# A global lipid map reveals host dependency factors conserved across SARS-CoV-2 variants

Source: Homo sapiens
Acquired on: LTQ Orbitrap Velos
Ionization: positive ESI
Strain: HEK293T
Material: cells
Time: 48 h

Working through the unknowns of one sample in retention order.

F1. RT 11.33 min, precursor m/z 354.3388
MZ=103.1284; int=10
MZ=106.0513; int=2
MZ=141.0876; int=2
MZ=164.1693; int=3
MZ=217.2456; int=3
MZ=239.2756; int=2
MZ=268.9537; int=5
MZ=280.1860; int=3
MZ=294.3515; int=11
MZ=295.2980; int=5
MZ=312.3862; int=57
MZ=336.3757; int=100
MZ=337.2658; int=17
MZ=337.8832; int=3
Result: Best ion formula, uncertain: C22H44NO2+. A better scan would help confirm this. Some main peaks are unassigned, so the spectrum may be mixed.

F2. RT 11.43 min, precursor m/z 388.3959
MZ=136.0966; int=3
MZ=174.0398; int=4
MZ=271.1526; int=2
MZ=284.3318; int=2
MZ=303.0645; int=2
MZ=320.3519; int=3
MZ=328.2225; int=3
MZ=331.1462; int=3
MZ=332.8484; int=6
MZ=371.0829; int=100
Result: Best ion formula, uncertain: C27H50N+. Some main peaks are unassigned, so the spectrum may be mixed.

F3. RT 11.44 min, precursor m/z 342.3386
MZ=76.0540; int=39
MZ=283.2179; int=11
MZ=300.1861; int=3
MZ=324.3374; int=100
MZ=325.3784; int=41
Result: The ion is C21H44NO2+. A better scan would help confirm this. Some main peaks are unassigned, so the spectrum may be mixed.

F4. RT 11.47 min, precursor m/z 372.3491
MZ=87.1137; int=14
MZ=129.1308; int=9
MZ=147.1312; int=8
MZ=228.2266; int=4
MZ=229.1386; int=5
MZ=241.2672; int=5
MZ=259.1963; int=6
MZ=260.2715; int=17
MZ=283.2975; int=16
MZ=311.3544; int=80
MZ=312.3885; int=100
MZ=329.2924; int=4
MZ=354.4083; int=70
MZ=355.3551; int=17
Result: Best ion formula, uncertain: C22H46NO3+. Some main peaks are unassigned, so the spectrum may be mixed.

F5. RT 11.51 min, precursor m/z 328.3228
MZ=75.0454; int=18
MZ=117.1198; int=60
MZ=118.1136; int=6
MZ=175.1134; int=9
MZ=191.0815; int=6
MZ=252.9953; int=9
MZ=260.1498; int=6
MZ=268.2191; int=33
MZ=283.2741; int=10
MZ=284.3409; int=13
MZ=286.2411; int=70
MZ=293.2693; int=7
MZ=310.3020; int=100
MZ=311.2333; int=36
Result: Best ion formula, uncertain: C20H42NO2+. Some main peaks are unassigned, so the spectrum may be mixed.

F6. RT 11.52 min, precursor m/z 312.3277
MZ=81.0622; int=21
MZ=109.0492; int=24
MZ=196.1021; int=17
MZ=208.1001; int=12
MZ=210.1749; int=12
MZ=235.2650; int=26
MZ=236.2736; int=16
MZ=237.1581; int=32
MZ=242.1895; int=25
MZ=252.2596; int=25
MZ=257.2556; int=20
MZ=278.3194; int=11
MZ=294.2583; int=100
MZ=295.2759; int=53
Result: Best ion formula, uncertain: C20H42NO+. A better scan would help confirm this. Some main peaks are unassigned, so the spectrum may be mixed.

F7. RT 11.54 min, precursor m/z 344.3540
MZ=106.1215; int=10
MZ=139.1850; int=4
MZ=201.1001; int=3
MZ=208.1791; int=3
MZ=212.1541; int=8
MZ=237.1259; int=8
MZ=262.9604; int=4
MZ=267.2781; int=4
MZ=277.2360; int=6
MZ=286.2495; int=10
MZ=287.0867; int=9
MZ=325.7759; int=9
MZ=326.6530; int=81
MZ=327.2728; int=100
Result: Best ion formula, uncertain: C21H46NO2+. Some main peaks are unassigned, so the spectrum may be mixed.

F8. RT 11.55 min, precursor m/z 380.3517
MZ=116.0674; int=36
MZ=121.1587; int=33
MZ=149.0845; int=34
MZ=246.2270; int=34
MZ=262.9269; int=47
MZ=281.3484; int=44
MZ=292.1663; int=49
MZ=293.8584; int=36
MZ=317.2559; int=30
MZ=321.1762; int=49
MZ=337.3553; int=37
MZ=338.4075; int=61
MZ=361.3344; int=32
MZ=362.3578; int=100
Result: Best ion formula, uncertain: C22H47NNaO2+. Another ion of the same compound would help confirm this. Some main peaks are unassigned, so the spectrum may be mixed.

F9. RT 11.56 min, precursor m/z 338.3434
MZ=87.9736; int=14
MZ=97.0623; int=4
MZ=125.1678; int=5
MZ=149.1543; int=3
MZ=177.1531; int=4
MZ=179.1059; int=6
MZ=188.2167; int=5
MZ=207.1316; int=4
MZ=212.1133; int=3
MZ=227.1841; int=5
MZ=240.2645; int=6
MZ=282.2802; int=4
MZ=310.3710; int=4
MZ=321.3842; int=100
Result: Best ion formula, uncertain: C22H44NO+. A better scan would help confirm this. Some main peaks are unassigned, so the spectrum may be mixed.

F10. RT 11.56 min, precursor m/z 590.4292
MZ=121.0654; int=20; label=C8H9O+
MZ=133.0868; int=100
MZ=147.0810; int=8; label=C10H11O+
MZ=165.0923; int=31; label=C10H13O2+
MZ=177.1132; int=25
MZ=209.1177; int=15; label=C12H17O3+
MZ=243.7826; int=6
MZ=247.2068; int=34; label=C17H27O+
MZ=273.2227; int=10; label=C19H29O+
MZ=287.0516; int=6
MZ=291.2332; int=59; label=C19H31O2+
MZ=304.8602; int=6
MZ=364.7525; int=6
MZ=516.1131; int=6
Result: Tentatively CCCCCCCCCc1ccc(OCCOCCOCCOCCOCCOCCOCCOCCO)cc1 or a related isomer (C31H56O9, [M+NH4]+). (p = 0.52).
Chance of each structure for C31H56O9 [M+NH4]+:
CCCCCCCCCc1ccc(OCCOCCOCCOCCOCCOCCOCCOCCO)cc1: 34%
CCC(C)CCC(CC)c1ccc(OCCOCCOCCOCCOCCOCCOCCOCCO)cc1: 4%
CCCCCCC(C)(C)c1ccc(OCCOCCOCCOCCOCCOCCOCCOCCO)cc1: 4%
CCCCC(CCCC)c1ccc(OCCOCCOCCOCCOCCOCCOCCOCCO)cc1: 3%
other: 55%

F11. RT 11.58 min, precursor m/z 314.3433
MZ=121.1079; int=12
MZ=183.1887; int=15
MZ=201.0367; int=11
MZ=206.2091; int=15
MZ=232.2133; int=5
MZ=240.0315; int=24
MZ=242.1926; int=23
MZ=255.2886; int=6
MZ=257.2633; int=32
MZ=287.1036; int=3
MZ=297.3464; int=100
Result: Best ion formula, uncertain: C20H44NO+. A better scan would help confirm this. Some main peaks are unassigned, so the spectrum may be mixed.

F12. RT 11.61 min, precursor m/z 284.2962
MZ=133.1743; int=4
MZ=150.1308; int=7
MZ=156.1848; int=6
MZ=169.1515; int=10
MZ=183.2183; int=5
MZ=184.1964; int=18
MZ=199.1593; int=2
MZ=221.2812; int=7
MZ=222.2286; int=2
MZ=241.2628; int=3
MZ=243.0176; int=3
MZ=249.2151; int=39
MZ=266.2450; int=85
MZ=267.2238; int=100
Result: The ion is C18H38NO+. A better scan would help confirm this. Some main peaks are unassigned, so the spectrum may be mixed.

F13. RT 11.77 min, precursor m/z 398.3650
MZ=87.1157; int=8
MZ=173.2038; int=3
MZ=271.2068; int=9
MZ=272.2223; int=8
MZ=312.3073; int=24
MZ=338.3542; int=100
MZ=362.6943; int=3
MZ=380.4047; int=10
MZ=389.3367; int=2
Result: The ion is C24H48NO3+. A better scan would help confirm this.

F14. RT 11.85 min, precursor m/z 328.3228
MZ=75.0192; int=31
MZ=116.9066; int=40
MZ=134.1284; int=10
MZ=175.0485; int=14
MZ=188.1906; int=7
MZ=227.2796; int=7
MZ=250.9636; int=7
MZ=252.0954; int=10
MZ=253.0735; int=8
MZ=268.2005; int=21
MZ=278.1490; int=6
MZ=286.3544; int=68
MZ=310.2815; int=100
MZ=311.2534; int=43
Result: Best ion formula, uncertain: C20H42NO2+. Some main peaks are unassigned, so the spectrum may be mixed.

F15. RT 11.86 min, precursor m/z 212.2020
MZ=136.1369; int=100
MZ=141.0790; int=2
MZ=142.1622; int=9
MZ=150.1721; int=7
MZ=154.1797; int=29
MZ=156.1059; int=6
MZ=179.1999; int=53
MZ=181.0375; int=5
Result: Best ion formula, uncertain: C13H26NO+. Some main peaks are unassigned, so the spectrum may be mixed.
